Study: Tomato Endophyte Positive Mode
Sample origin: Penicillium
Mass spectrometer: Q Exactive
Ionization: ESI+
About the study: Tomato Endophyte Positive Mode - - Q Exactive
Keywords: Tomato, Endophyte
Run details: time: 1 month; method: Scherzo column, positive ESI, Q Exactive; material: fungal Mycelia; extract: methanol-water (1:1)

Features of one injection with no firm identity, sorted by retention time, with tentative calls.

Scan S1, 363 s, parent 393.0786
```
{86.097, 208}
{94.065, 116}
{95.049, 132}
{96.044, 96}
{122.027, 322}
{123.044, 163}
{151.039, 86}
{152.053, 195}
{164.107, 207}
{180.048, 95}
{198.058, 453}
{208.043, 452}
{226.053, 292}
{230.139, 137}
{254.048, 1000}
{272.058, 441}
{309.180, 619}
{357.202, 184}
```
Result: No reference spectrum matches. No confident formula. Fragments with one fitting formula: 164.107 C10H14NO+, 123.044 C7H7O2+, 96.044 C5H6NO+, 95.049 C6H7O+, 94.065 C6H8N+, 86.097 C5H12N+. Often a marker: 86.097 (leucine or isoleucine immonium); isomers are possible.

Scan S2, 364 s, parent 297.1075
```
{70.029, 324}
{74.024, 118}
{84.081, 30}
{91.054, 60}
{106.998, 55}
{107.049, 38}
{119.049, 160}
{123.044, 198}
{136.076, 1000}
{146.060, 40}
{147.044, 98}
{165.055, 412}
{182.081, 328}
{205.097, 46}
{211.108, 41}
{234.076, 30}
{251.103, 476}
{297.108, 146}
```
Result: Tentatively NC(CC(=O)NC(Cc1ccc(O)cc1)C(=O)O)C(=O)O (C13H16N2O6, [M+H]+). (p = 0.61).
Possible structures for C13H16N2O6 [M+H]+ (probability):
- NC(CC(=O)NC(Cc1ccc(O)cc1)C(=O)O)C(=O)O: 61%
- Aspartyltyrosine, NC(CC(=O)O)C(=O)NC(Cc1ccc(O)cc1)C(=O)O: 9%
- none of these: 30%
Peaks:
- 70.029: C3H4NO+
- 74.024: C2H4NO2+
- 91.054: C7H7+
- 106.998: C2H3O5+ (C11H14N2O lost)
- 119.049: C8H7O+ (C5H10N2O5 lost)
- 123.044: C7H7O2+ (C6H10N2O4 lost)
- 136.076: C8H10NO+ (C5H7NO5 lost)
- 146.060: C9H8NO+ (C4H9NO5 lost)
- 147.044: C9H7O2+ (C4H10N2O4 lost)
- 165.055: C9H9O3+ (C4H8N2O3 lost)
- 182.081: C9H12NO3+ (C4H5NO3 lost)
- 205.097: C11H13N2O2+ (C2H4O4 lost)
- 211.108: C10H15N2O3+ (C3H2O3 lost)
- 251.103: C12H15N2O4+ (CH2O2 lost)
- 297.108: precursor

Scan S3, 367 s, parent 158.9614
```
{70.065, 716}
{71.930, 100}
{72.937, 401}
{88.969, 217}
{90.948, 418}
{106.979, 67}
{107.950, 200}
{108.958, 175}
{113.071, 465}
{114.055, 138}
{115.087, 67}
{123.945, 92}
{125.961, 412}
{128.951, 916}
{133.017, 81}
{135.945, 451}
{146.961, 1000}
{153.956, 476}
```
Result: Reads as inorganic or metal-containing ion. (p = 0.80)

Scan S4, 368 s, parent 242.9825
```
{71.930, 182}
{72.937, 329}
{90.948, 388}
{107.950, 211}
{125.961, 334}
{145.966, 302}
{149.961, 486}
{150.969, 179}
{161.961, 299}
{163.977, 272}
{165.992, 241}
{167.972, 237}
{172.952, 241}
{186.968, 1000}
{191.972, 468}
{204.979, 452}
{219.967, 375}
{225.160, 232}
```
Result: Reads as inorganic or metal-containing ion. (p = 0.80)

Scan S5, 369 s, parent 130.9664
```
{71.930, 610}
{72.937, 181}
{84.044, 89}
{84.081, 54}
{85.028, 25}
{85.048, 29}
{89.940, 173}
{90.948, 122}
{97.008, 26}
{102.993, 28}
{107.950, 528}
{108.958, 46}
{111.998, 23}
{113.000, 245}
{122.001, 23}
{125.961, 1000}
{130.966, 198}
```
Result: Reads as inorganic or metal-containing ion. (p = 0.80)

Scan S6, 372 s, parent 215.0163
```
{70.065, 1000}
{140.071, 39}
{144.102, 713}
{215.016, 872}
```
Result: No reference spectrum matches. No confident formula.

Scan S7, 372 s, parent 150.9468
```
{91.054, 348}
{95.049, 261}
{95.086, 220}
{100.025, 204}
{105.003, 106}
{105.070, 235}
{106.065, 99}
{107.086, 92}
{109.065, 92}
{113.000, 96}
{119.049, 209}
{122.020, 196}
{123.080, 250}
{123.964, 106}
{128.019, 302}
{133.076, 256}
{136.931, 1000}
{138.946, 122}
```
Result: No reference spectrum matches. No confident formula.

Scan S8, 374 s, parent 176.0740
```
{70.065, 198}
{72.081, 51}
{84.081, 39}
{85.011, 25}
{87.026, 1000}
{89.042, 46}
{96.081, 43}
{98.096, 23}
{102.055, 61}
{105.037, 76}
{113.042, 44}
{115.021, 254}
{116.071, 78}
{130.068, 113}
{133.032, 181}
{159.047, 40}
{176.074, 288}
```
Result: Tentatively 2,5,5-trimethylthiazolidine-4-carboxylic acid, CC1NC(C(=O)O)C(C)(C)S1 (C7H13NO2S, [M+H]+). Class: Carboxylic acids and derivatives. (p = 0.66).
Possible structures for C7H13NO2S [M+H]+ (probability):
- 2,5,5-trimethylthiazolidine-4-carboxylic acid, CC1NC(C(=O)O)C(C)(C)S1: 66%
- 5,6-dimethylthiomorpholine-3-carboxylic acid, CC1NC(C(=O)O)CSC1C: 4%
- none of these: 30%
Peaks:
- 70.065: C4H8N+ (C3H6O2S lost)
- 72.081: C4H10N+ (C3H4O2S lost)
- 87.026: C4H7S+ (C3H7NO2 lost)
- 89.042: C4H9S+ (C3H5NO2 lost)
- 96.081: C6H10N+ (CH4O2S lost)
- 102.055: C4H8NO2+ (C3H6S lost)
- 105.037: C4H9OS+ (C3H5NO lost)
- 113.042: C6H9S+ (CH5NO2 lost)
- 115.021: C5H7OS+ (C2H7NO lost)
- 116.071: C5H10NO2+ (C2H4S lost)
- 130.068: C6H12NS+ (CH2O2 lost)
- 133.032: C5H9O2S+ (C2H5N lost)
- 159.047: C7H11O2S+ (NH3 lost)
- 176.074: precursor

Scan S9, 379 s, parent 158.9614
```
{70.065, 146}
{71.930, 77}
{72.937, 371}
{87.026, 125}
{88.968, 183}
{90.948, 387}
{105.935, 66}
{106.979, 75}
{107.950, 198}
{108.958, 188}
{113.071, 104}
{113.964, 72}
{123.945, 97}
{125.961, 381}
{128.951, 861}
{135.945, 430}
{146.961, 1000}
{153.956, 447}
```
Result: Reads as inorganic or metal-containing ion. (p = 0.80)

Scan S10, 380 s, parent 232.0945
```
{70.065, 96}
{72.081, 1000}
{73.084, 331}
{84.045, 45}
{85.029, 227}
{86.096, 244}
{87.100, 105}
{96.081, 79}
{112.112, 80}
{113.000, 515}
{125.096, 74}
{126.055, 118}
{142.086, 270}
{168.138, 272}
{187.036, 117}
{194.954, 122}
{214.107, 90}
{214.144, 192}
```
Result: Ion formula probably C11H15NNaO3+. (p = 0.53).
Possible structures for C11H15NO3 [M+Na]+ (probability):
- 2-[2-(dimethylamino)ethoxy]benzoic acid, CN(C)CCOc1ccccc1C(=O)O: 7%
- 4-[2-(dimethylamino)ethoxy]benzoic acid, CN(C)CCOc1ccc(C(=O)O)cc1: 4%
- none of these: 89%
Peaks:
- 70.065: C4H8N+ (C7H7NaO3 lost)
- 72.081: C4H10N+ (C7H5NaO3 lost)
- 84.045: C4H6NO+ (C7H9NaO2 lost)
- 85.029: C4H5O2+ (C7H10NNaO lost)
- 86.096: C5H12N+ (C6H3NaO3 lost)
- 96.081: C6H10N+ (C5H5NaO3 lost)
- 112.112: C7H14N+ (C4HNaO3 lost)
- 125.096: C8H13O+ (C3H2NNaO2 lost)
- 126.055: C6H8NO2+ (C5H7NaO lost)
- 142.086: C7H12NO2+ (C4H3NaO lost)
- 187.036: C9H8NaO3+ (C2H7N lost)

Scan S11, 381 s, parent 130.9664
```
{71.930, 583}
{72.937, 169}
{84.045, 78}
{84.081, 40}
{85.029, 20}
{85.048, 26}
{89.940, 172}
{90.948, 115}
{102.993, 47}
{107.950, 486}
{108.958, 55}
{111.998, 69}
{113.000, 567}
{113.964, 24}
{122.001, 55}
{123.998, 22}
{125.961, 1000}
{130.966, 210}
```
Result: Reads as inorganic or metal-containing ion. (p = 0.80)

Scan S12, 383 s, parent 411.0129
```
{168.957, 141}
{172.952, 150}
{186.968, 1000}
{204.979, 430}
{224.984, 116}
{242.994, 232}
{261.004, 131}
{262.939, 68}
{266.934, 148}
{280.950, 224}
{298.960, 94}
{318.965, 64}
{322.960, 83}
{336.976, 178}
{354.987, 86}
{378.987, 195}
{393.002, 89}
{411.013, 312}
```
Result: Reads as inorganic or metal-containing ion. (p = 0.80)

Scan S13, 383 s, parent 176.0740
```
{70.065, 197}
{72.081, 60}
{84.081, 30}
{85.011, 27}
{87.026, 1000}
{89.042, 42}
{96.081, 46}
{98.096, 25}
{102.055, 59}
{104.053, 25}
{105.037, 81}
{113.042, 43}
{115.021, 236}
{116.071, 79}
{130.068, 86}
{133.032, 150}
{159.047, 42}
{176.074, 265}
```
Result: Tentatively 2,5,5-trimethylthiazolidine-4-carboxylic acid, CC1NC(C(=O)O)C(C)(C)S1 (C7H13NO2S, [M+H]+). Class: Carboxylic acids and derivatives. (p = 0.66).
Possible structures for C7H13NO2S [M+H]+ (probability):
- 2,5,5-trimethylthiazolidine-4-carboxylic acid, CC1NC(C(=O)O)C(C)(C)S1: 66%
- 5,6-dimethylthiomorpholine-3-carboxylic acid, CC1NC(C(=O)O)CSC1C: 4%
- none of these: 30%
Peaks:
- 70.065: C4H8N+ (C3H6O2S lost)
- 72.081: C4H10N+ (C3H4O2S lost)
- 87.026: C4H7S+ (C3H7NO2 lost)
- 89.042: C4H9S+ (C3H5NO2 lost)
- 96.081: C6H10N+ (CH4O2S lost)
- 102.055: C4H8NO2+ (C3H6S lost)
- 105.037: C4H9OS+ (C3H5NO lost)
- 113.042: C6H9S+ (CH5NO2 lost)
- 115.021: C5H7OS+ (C2H7NO lost)
- 116.071: C5H10NO2+ (C2H4S lost)
- 130.068: C6H12NS+ (CH2O2 lost)
- 133.032: C5H9O2S+ (C2H5N lost)
- 159.047: C7H11O2S+ (NH3 lost)
- 176.074: precursor

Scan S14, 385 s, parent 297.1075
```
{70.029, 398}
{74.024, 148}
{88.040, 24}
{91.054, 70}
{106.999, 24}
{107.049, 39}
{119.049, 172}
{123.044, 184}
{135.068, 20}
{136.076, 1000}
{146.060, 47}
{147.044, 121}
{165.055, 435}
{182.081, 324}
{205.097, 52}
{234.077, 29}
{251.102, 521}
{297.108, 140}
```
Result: Tentatively NC(CC(=O)NC(Cc1ccc(O)cc1)C(=O)O)C(=O)O (C13H16N2O6, [M+H]+). (p = 0.62).
Possible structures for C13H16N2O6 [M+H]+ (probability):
- NC(CC(=O)NC(Cc1ccc(O)cc1)C(=O)O)C(=O)O: 62%
- Aspartyltyrosine, NC(CC(=O)O)C(=O)NC(Cc1ccc(O)cc1)C(=O)O: 9%
- none of these: 29%
Peaks:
- 70.029: C3H4NO+
- 74.024: C2H4NO2+
- 91.054: C7H7+
- 119.049: C8H7O+ (C5H10N2O5 lost)
- 123.044: C7H7O2+ (C6H10N2O4 lost)
- 136.076: C8H10NO+ (C5H7NO5 lost)
- 146.060: C9H8NO+ (C4H9NO5 lost)
- 147.044: C9H7O2+ (C4H10N2O4 lost)
- 165.055: C9H9O3+ (C4H8N2O3 lost)
- 182.081: C9H12NO3+ (C4H5NO3 lost)
- 205.097: C11H13N2O2+ (C2H4O4 lost)
- 251.102: C12H15N2O4+ (CH2O2 lost)
- 297.108: precursor

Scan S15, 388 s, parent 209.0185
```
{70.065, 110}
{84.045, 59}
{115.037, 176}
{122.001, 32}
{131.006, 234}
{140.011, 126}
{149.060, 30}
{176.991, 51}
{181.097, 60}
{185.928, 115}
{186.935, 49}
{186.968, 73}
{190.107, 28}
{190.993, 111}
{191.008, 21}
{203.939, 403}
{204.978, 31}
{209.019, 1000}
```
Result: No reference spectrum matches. No confident formula. Fragments with one fitting formula: 84.045 C4H6NO+.

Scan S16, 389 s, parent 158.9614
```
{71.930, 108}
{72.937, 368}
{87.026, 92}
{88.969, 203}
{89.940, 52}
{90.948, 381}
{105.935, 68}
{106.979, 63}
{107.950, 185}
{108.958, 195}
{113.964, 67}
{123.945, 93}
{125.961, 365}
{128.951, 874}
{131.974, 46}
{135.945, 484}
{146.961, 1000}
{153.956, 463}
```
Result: Reads as inorganic or metal-containing ion. (p = 0.80)

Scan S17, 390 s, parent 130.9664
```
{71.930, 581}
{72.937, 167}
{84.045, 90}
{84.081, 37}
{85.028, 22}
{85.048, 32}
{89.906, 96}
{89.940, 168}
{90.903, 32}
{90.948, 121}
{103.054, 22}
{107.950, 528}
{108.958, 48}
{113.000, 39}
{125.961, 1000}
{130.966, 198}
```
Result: Reads as inorganic or metal-containing ion. (p = 0.80)

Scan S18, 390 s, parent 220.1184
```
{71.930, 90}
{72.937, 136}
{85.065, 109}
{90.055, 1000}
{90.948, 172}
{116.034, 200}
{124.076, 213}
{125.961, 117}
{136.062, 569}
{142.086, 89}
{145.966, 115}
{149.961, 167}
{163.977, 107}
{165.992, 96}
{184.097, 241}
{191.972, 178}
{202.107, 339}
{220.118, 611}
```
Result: Tentatively pantothenic acid, CC(C)(CO)C(O)C(=O)NCCC(=O)O (C9H17NO5, [M+H]+). (p = 0.55).
Possible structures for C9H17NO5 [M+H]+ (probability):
- pantothenic acid, CC(C)(CO)C(O)C(=O)NCCC(=O)O: 55%
- 3-[(2,4-dihydroxy-4-methylpentanoyl)amino]propanoic acid, CC(C)(O)CC(O)C(=O)NCCC(=O)O: 4%
- none of these: 41%
Peaks:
- 85.065: C5H9O+ (C4H9NO4 lost)
- 90.055: C3H8NO2+ (C6H10O3 lost)
- 116.034: C4H6NO3+ (C5H12O2 lost)
- 124.076: C7H10NO+ (C2H8O4 lost)
- 142.086: C7H12NO2+ (C2H6O3 lost)
- 184.097: C9H14NO3+ (2 H2O lost)
- 202.107: C9H16NO4+ (H2O lost)
- 220.118: precursor

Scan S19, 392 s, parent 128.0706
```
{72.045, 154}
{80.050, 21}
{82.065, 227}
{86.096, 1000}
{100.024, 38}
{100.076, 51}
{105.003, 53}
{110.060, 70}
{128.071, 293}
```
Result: Ion C6H10NO2+, likely [M+H]+ of C6H9NO2; structure open.

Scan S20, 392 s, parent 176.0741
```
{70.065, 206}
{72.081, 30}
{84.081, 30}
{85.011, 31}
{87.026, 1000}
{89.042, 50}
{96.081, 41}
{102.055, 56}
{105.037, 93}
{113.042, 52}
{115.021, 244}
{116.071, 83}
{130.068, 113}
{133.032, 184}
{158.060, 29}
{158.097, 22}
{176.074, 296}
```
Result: Tentatively 2,5,5-trimethylthiazolidine-4-carboxylic acid, CC1NC(C(=O)O)C(C)(C)S1 (C7H13NO2S, [M+H]+). Class: Carboxylic acids and derivatives. (p = 0.66).
Possible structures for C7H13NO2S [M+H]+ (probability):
- 2,5,5-trimethylthiazolidine-4-carboxylic acid, CC1NC(C(=O)O)C(C)(C)S1: 66%
- 5,6-dimethylthiomorpholine-3-carboxylic acid, CC1NC(C(=O)O)CSC1C: 4%
- none of these: 30%
Peaks:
- 70.065: C4H8N+ (C3H6O2S lost)
- 87.026: C4H7S+ (C3H7NO2 lost)
- 89.042: C4H9S+ (C3H5NO2 lost)
- 96.081: C6H10N+ (CH4O2S lost)
- 102.055: C4H8NO2+ (C3H6S lost)
- 105.037: C4H9OS+ (C3H5NO lost)
- 113.042: C6H9S+ (CH5NO2 lost)
- 115.021: C5H7OS+ (C2H7NO lost)
- 116.071: C5H10NO2+ (C2H4S lost)
- 130.068: C6H12NS+ (CH2O2 lost)
- 133.032: C5H9O2S+ (C2H5N lost)
- 176.074: precursor

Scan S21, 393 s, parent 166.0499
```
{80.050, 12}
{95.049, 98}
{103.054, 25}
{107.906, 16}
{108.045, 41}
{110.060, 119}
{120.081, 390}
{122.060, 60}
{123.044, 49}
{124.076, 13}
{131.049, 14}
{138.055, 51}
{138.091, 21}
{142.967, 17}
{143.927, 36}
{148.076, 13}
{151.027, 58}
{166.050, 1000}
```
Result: Ion C8H8NO3+, likely [M+H]+ of C8H7NO3; structure open. (p = 0.87).
Possible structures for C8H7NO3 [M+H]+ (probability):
- Coixol, COc1ccc2nc(O)oc2c1: 45%
- 5-methoxy-3H-1,3-benzoxazol-2-one, COc1ccc2oc(=O)[nH]c2c1: 11%
- none of these: 44%
Peaks:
- 95.049: C6H7O+ (C2HNO2 lost)
- 108.045: C6H6NO+ (C2H2O2 lost)
- 110.060: C6H8NO+ (C2O2 lost)
- 122.060: C7H8NO+ (CO2 lost)
- 123.044: C7H7O2+ (HNCO lost)
- 138.055: C7H8NO2+ (CO lost)
- 151.027: C7H5NO3+•
- 166.050: precursor

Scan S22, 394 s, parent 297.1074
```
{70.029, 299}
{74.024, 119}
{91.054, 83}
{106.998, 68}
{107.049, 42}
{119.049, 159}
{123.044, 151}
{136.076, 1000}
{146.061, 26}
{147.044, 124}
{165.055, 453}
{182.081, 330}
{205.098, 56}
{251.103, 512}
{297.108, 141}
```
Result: Tentatively NC(CC(=O)NC(Cc1ccc(O)cc1)C(=O)O)C(=O)O (C13H16N2O6, [M+H]+). (p = 0.61).
Possible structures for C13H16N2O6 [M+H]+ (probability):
- NC(CC(=O)NC(Cc1ccc(O)cc1)C(=O)O)C(=O)O: 61%
- Aspartyltyrosine, NC(CC(=O)O)C(=O)NC(Cc1ccc(O)cc1)C(=O)O: 9%
- none of these: 30%
Peaks:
- 70.029: C3H4NO+
- 74.024: C2H4NO2+
- 91.054: C7H7+
- 106.998: C2H3O5+ (C11H14N2O lost)
- 107.049: C7H7O+ (C6H10N2O5 lost)
- 119.049: C8H7O+ (C5H10N2O5 lost)
- 123.044: C7H7O2+ (C6H10N2O4 lost)
- 136.076: C8H10NO+ (C5H7NO5 lost)
- 147.044: C9H7O2+ (C4H10N2O4 lost)
- 165.055: C9H9O3+ (C4H8N2O3 lost)
- 182.081: C9H12NO3+ (C4H5NO3 lost)
- 205.098: C11H13N2O2+ (C2H4O4 lost)
- 251.103: C12H15N2O4+ (CH2O2 lost)
- 297.108: precursor

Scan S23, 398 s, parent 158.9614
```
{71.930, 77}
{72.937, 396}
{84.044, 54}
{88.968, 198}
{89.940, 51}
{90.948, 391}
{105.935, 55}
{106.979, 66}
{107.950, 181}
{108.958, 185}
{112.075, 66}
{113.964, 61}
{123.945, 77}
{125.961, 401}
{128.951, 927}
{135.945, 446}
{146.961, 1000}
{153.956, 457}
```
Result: Reads as inorganic or metal-containing ion. (p = 0.80)

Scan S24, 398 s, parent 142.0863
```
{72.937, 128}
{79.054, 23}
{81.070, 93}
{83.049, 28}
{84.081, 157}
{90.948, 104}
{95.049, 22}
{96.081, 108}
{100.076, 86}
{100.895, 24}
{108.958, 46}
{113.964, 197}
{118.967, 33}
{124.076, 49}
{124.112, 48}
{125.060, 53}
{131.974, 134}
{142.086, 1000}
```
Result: Ion formula probably C7H12NO2+.

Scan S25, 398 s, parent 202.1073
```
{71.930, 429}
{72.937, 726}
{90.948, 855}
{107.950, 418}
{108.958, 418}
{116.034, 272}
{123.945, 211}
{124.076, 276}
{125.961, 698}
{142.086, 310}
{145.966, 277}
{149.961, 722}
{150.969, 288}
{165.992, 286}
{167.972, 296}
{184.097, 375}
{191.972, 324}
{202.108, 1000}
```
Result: Ion formula probably C9H16NO4+. Some main peaks are unassigned, so the spectrum may be mixed.
